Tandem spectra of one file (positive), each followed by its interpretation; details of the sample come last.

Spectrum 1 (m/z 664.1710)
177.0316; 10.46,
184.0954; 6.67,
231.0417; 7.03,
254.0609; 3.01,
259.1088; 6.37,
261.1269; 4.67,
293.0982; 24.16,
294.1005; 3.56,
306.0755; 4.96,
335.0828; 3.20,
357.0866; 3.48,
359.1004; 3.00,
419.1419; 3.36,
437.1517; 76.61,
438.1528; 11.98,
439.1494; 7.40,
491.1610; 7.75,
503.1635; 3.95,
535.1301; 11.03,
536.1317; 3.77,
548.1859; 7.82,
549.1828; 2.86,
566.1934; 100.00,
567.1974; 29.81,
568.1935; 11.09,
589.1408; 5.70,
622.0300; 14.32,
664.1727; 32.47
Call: Precursor loses H3PO4 to 566.1934, C5H7NO3 to 535.1301. No confident formula. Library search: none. Retention 0.7 min.

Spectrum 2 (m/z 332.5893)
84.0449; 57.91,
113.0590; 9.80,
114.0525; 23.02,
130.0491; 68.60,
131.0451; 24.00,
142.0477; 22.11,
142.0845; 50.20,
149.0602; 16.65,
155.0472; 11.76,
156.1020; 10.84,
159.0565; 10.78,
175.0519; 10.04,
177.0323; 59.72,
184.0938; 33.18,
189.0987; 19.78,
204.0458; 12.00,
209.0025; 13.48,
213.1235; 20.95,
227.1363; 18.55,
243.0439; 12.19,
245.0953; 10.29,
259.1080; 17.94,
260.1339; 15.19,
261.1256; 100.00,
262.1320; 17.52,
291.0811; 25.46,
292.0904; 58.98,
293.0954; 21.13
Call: Fragments with one fitting formula: 130.0491 C5H8NO3+, 84.0449 C4H6NO+. Commonly read as 84.0449 (glutamate or glutamine fragment), though other structures fit. No confident formula. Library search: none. Retention 0.7 min.

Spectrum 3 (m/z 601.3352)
98.9835; 3.34,
109.1002; 2.10,
155.0108; 12.39 "C3H8O5P+",
173.0141; 2.44,
261.0373; 2.69,
267.2639; 2.65,
313.1536; 6.96 "C16H26O4P+",
317.0610; 2.38,
335.0712; 4.17 "C9H20O11P+",
341.3048; 100.00 "C21H41O3+",
342.3074; 25.42,
343.3141; 2.12,
421.2670; 2.08
Call: Probably LPI 18:0, C27H53O12P, as [M+H]+. Retention 7.0 min.

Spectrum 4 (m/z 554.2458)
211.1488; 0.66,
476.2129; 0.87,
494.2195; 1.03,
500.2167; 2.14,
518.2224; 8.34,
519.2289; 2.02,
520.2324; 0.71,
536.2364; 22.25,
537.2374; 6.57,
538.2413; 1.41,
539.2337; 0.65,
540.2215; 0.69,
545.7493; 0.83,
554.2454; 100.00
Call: Precursor loses H2O to 536.2364, 2 H2O to 518.2224. Ranked ion formulas (unconfirmed): C34H37NO4P+ (82% of fragment height). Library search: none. Retention 4.0 min.

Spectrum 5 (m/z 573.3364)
114.0543; 3.50 "C5H8NO2+",
115.0861; 7.69 "C5H11N2O+",
185.0926; 5.94 "C8H13N2O3+",
186.1215; 4.97,
211.1181; 31.37,
225.1697; 4.88 "C11H21N4O+",
233.1487; 5.02,
313.1933; 5.80,
324.1948; 3.68,
341.1934; 20.59,
342.1974; 4.56,
372.2250; 9.63,
426.2821; 4.61,
555.3340; 3.73,
573.3361; 100.00 "precursor"
Call: C24H45N8O8+; most likely C24H44N8O8 as [M+H]+. No structure assigned. Retention 2.8 min.

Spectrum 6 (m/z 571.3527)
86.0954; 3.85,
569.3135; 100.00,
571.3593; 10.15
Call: Ion formula probably C25H47N8O7+. This scan alone may not settle the call. Much of the strong signal is not assigned to this ion. Retention 3.3 min.

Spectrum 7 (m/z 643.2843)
105.0699; 3.12 "C8H9+",
109.1013; 2.08,
119.0856; 3.67 "C9H11+",
121.1034; 2.16,
131.0842; 2.08,
176.9913; 7.93 "C3H7NaO5P+",
195.0091; 2.81 "C3H8NaO8+",
203.0516; 8.43 "C6H12NaO6+",
203.1758; 3.64,
265.0069; 20.17 "C6H11NaO8P+",
283.0182; 58.84,
284.0224; 5.83,
337.2758; 5.39,
357.0524; 6.43 "C9H19NaO11P+",
361.2715; 13.55,
362.2775; 4.55,
401.2639; 8.74,
402.2745; 2.19,
463.2218; 37.04 "C23H37NaO6P+",
464.2263; 11.34,
481.2346; 17.82 "C25H38O7P+",
482.2326; 3.88,
497.2007; 2.89,
557.3020; 1.98,
625.2715; 5.65 "C29H47NaO11P+ loss of H2O",
626.2900; 2.08,
643.2835; 100.00 "precursor"
Call: A weak lead: LPI 20:4, C29H49O12P, [M+Na]+. Retention 6.2 min.

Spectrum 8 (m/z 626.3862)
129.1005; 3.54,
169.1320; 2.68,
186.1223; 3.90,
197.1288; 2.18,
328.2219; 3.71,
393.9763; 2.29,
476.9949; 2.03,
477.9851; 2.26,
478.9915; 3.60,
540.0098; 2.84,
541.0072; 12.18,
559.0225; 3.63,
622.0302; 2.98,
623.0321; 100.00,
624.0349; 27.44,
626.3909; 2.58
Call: Ion formula probably C29H52N7O8+. This scan alone may not settle the call. Much of the strong signal is not assigned to this ion. Retention 3.1 min.

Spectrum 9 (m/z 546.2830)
88.0390; 24.58 "C3H6NO2+",
91.0545; 9.65 "C7H7+",
93.0703; 7.71 "C7H9+",
98.9844; 34.89 "H4O4P+",
105.0687; 9.40 "C8H9+",
106.0494; 14.66 "C3H8NO3+",
119.0852; 18.75 "C9H11+",
121.1008; 10.53 "C9H13+",
129.0551; 9.07 "C6H9O3+",
133.1003; 17.38 "C10H13+",
135.1175; 7.91,
143.0840; 10.53 "C11H11+",
147.1165; 10.53 "C11H15+",
155.0093; 12.72 "C3H8O5P+",
157.1003; 8.80 "C12H13+",
161.1322; 7.56 "C12H17+",
171.1151; 7.93 "C13H15+",
173.0196; 43.31 "C3H10O6P+",
175.1474; 12.60 "C13H19+",
184.0720; 90.19 "C5H15NO4P+",
185.1330; 8.62 "C14H17+",
189.1633; 10.23 "C14H21+",
203.1786; 28.93 "C15H23+",
269.2247; 22.71 "C20H29+",
287.2365; 24.65 "C20H31O+",
361.2740; 100.00 "C23H37O3+",
362.2776; 29.20,
374.2699; 14.39 "C23H36NO3+"
Call: A weak lead: LPS 20:4, C26H44NO9P, [M+H]+. Retention 6.2 min.

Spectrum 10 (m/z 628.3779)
86.0950; 2.26 "C5H12N+",
112.0872; 2.29 "C5H10N3+",
158.0904; 2.32,
171.0780; 4.89 "C10H9N3+•",
175.1196; 10.14,
185.1282; 3.02 "C9H17N2O2+",
214.1185; 6.77 "C9H16N3O3+",
242.1136; 25.10,
243.1144; 5.93,
257.1580; 4.15 "C9H19N7O2+•",
355.1961; 7.85 "C16H27N4O5+",
370.2458; 2.99,
625.0330; 4.49,
628.3784; 100.00 "precursor"
Call: C27H50N9O8+; most likely C27H49N9O8 as [M+H]+. No structure assigned. Retention 3.0 min.

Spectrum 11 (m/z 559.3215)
113.0721; 3.85,
114.0535; 3.76,
185.0883; 4.08,
211.1167; 29.88,
212.1201; 4.77,
219.1321; 4.91 "C9H19N2O4+",
324.1641; 5.87,
341.1914; 18.23,
358.2116; 6.20 "C20H28N3O3+",
359.2109; 5.14,
426.2726; 6.01,
472.2888; 6.38,
541.3055; 5.46 "C23H41N8O7+ loss of H2O",
559.3204; 100.00 "precursor"
Call: Ion formula probably C23H43N8O8+. This scan alone may not settle the call. Retention 2.3 min.

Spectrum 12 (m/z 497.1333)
76.0210; 3.82,
84.0435; 4.46 "C4H6NO+",
120.0425; 3.82,
130.0489; 100.00 "C5H8NO3+",
131.0516; 4.16,
142.0328; 6.12,
143.0258; 4.11 "C5H7N2OS+",
145.0612; 5.98 "C5H9N2O3+",
148.0389; 55.27 "C8H6NO2+",
149.0393; 8.57,
162.0224; 6.71 "C5H8NO3S+",
170.0279; 11.51,
172.0607; 35.69 "C7H10NO4+",
173.0632; 3.87,
179.0493; 13.27 "C13H7O+",
189.0312; 12.88,
229.0650; 10.28,
233.0560; 5.34 "C11H9N2O4+",
245.0605; 9.65,
247.0755; 23.90,
248.0755; 6.46 "C9H14NO7+",
257.0565; 6.51,
275.0696; 32.47,
276.0721; 3.77,
282.0914; 10.09
Call: C20H25N4O9S+; most likely C20H24N4O9S as [M+H]+. No structure assigned. Likely class: Carboxylic acids and derivatives. Retention 3.0 min.
Candidates for C20H24N4O9S [M+H]+, with the chance of each: CC(=O)NC(CCC(=O)NC(CSC(=O)c1ccccc1NC=O)C(=O)NCC(=O)O)C(=O)O (in silico) (10%); not listed (90%)

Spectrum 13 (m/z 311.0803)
92.0498; 11.13 "C6H6N+ from *c1ccc(N)cc1",
96.0465; 2.12,
108.0439; 38.55 "C6H6NO+",
109.0430; 2.83,
110.0591; 2.97,
127.0472; 2.61,
140.0427; 2.83,
141.0523; 4.33,
154.0594; 12.68 "C6H8N3O2+ from *Nc1cc(OC)nc(OC)n1",
155.0674; 7.35,
156.0100; 35.28 "C6H6NO2S+ from *S(=O)(=O)c1ccc(N)cc1",
156.0759; 100.00 "C6H10N3O2+ from *Nc1cc(OC)nc(OC)n1",
157.0123; 3.67,
157.0510; 2.91,
157.0752; 6.75 "C10H9N2+",
158.0054; 3.73,
173.0595; 11.65,
174.0636; 2.07,
174.8994; 2.37,
218.0216; 9.26 "C6H8N3O4S+ from *S(=O)(=O)Nc1cc(OC)nc(OC)n1",
230.0840; 3.57,
245.1030; 9.34 "C12H13N4O2+ loss of H2O2S",
246.1048; 3.62,
311.0804; 10.62 "precursor"
Call: Likely Sulfadimethoxine, COc1cc(NS(=O)(=O)c2ccc(N)cc2)nc(OC)n1 (C12H14N4O4S, [M+H]+). Likely class: Benzene and substituted derivatives. Retention 3.9 min.
Candidates for C12H14N4O4S [M+H]+, with the chance of each: Sulfadimethoxine, COc1cc(NS(=O)(=O)c2ccc(N)cc2)nc(OC)n1 (79%); sulphamoprine, COc1cc(OC)nc(NS(=O)(=O)c2ccc(N)cc2)n1 (9%); Sulfadoxine, COc1ncnc(NS(=O)(=O)c2ccc(N)cc2)c1OC (5%); not listed (7%)

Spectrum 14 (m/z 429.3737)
165.0902; 100.00 "C10H13O2+",
166.0917; 17.15,
205.1236; 8.42,
311.2928; 13.13 "C20H39O2+",
351.1625; 4.91,
355.2152; 16.83,
371.1861; 14.73,
373.2221; 5.68
Call: C29H49O2+; most likely C29H48O2 as [M+H]+. No structure assigned. Likely class: Prenol lipids. This scan alone may not settle the call. Retention 7.4 min.
Candidates for C29H48O2 [M+H]+, with the chance of each: Cc1c(C)c2c(c(C)c1O)CCC(C)(C=CCC(C)CCCC(C)CCCC(C)C)O2 (17%); Cc1c(C)c2c(c(C)c1O)CCC(C)(CCCC(C)CCCC(C)CCC1CC1C)O2 (5%); C=C(C)C(CCC(C)CCCC(C)C)CCC1(C)CCc2c(C)c(O)c(C)c(C)c2O1 (4%); CCCCCCCCCCCCCC=CCC1(C)CCc2c(C)c(O)c(C)c(C)c2O1 (3%); not listed (71%)

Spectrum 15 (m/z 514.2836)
126.0209; 24.54 "C2H8NO3S+",
183.1167; 7.21 "C14H15+",
185.1323; 6.93 "C14H17+",
197.1336; 5.46,
199.1486; 13.12 "C15H19+",
208.0629; 8.98 "C7H14NO4S+ from *C(C)CCC(=O)NCCS(=O)(=O)O",
209.1330; 10.86 "C16H17+",
211.1460; 7.62 "C16H19+",
223.1480; 5.76 "C17H19+",
225.1621; 9.67 "C17H21+",
227.1416; 26.90 "C16H19O+",
235.1472; 10.75 "C18H19+",
253.1575; 15.00 "C18H21O+",
279.1758; 5.69 "C17H27OS+",
307.2408; 8.01 "C23H31+",
317.2263; 27.03,
318.2288; 9.70,
335.2368; 100.00,
336.2387; 31.45,
352.1572; 6.37 "C18H26NO4S+",
353.2477; 42.50,
354.2489; 10.86,
371.2580; 7.13,
460.2509; 34.79 "C26H38NO4S+ loss of 3 H2O",
461.2542; 13.00,
478.2638; 26.81 "C26H40NO5S+ loss of 2 H2O",
479.2672; 11.03,
496.2716; 8.80 "C26H42NO6S+ loss of H2O"
Call: Likely 7-oxo-taurodeoxycholate, CC(CCC(=O)NCCS(=O)(=O)O)C1CCC2C3C(=O)CC4CC(O)CCC4(C)C3CC(O)C12C (C26H43NO7S, [M+H]+). Likely class: Steroids and steroid derivatives. Retention 4.1 min.
Candidates for C26H43NO7S [M+H]+, with the chance of each: 7-oxo-taurodeoxycholate, CC(CCC(=O)NCCS(=O)(=O)O)C1CCC2C3C(=O)CC4CC(O)CCC4(C)C3CC(O)C12C (70%); not listed (30%)

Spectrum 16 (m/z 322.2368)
122.0621; 2.80,
123.0699; 4.76,
136.0763; 9.41 "C8H10NO+",
150.0920; 3.51,
179.1304; 4.02,
192.1385; 5.39 "C12H18NO+",
206.1553; 2.91,
262.2157; 9.67 "C17H28NO+ loss of C2H4O2",
272.1989; 2.80 "C18H26NO+ loss of CH6O2",
290.2111; 55.96 "C18H28NO2+ loss of CH4O",
291.2162; 9.08,
322.2378; 100.00 "precursor"
Call: [M+H]+ of C19H31NO3; a weak lead is methyl 12-(5-hydroxy-6-methyl-2-pyridinyl)dodecanoate, COC(=O)CCCCCCCCCCCc1ccc(O)c(C)n1 or something close to it. Retention 4.8 min.
Candidates for C19H31NO3 [M+H]+, with the chance of each: methyl 12-(5-hydroxy-6-methyl-2-pyridinyl)dodecanoate, COC(=O)CCCCCCCCCCCc1ccc(O)c(C)n1 (27%); not listed (73%)

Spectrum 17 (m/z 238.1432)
94.0646; 2.14,
108.0801; 3.08,
109.0646; 10.75 "C7H9O+",
119.0852; 4.92 "C9H11+",
136.1106; 23.45 "C9H14N+",
137.0966; 4.43 "C9H13O+",
148.0748; 19.69 "C9H10NO+ loss of C4H10O2",
149.0795; 2.43,
150.1274; 6.82 "C10H16N+ loss of C3H4O3",
178.1218; 100.00 "C11H16NO+ loss of C2H4O2",
179.1268; 9.25,
238.1432; 6.36 "precursor"
Call: C13H20NO3+; most likely C13H19NO3 as [M+H]+. No structure assigned. Retention 4.9 min.

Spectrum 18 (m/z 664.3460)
122.0591; 21.68 "C7H8NO+",
140.0697; 20.50 "C7H10NO2+",
152.0690; 21.92 "C8H10NO2+",
170.0825; 6.40,
188.0917; 55.86 "C8H14NO4+",
189.0929; 11.68,
206.1005; 25.27 "C8H16NO5+",
216.9836; 5.65,
220.0367; 15.91 "C7H11NO5P+",
234.9940; 8.76,
276.0624; 7.02 "C10H15NO6P+",
286.9877; 28.52,
294.0718; 12.24 "C10H17NO7P+",
361.2738; 100.00 "C23H37O3+",
362.2746; 19.87,
479.1914; 6.34,
485.2017; 42.11,
486.2064; 17.02,
497.1929; 8.70,
498.1992; 8.20,
499.2007; 11.05,
562.2867; 18.63,
563.3002; 8.45,
580.3010; 47.22 "C30H47NO8P+ loss of CH8O4",
581.3073; 31.05 "C27H50O11P+ loss of C4H5NO",
610.3085; 13.66,
622.0232; 10.99,
628.3311; 8.76
Call: C31H55NO12P+; most likely C31H54NO12P as [M+H]+. No structure assigned. Retention 6.1 min.
Candidates for C31H54NO12P [M+H]+, with the chance of each: CCCCCC=CCC=CCC=CCC=CCCCC(=O)OC(CO)COP(=O)(O)OCCNCC1(O)OCC(O)C(O)C1O (in silico) (13%); CCCCCC=CCC=CCC=CCC=CCCCC(=O)OCC(O)COP(=O)(O)OCCNCC1(O)OCC(O)C(O)C1O (in silico) (6%); not listed (81%)

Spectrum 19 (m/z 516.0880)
136.0611; 100.00 "C5H6N5+",
137.0639; 8.04,
250.0914; 4.35,
362.0321; 3.68,
411.0113; 5.55,
429.0197; 12.78 "C10H15N4O11P2+ loss of C4H9NO",
447.0370; 7.37,
502.0761; 5.65
Call: Tentatively CC(O)C(O)COP(=O)(O)OP(=O)(O)OCC1OC(n2cnc3c(N)ncnc32)C(O)C1O (C14H23N5O12P2, [M+H]+). Retention 0.8 min.
Candidates for C14H23N5O12P2 [M+H]+, with the chance of each: CC(O)C(O)COP(=O)(O)OP(=O)(O)OCC1OC(n2cnc3c(N)ncnc32)C(O)C1O (50%); not listed (50%)

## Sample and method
Source: Mus musculus
Acquired on: impact
Study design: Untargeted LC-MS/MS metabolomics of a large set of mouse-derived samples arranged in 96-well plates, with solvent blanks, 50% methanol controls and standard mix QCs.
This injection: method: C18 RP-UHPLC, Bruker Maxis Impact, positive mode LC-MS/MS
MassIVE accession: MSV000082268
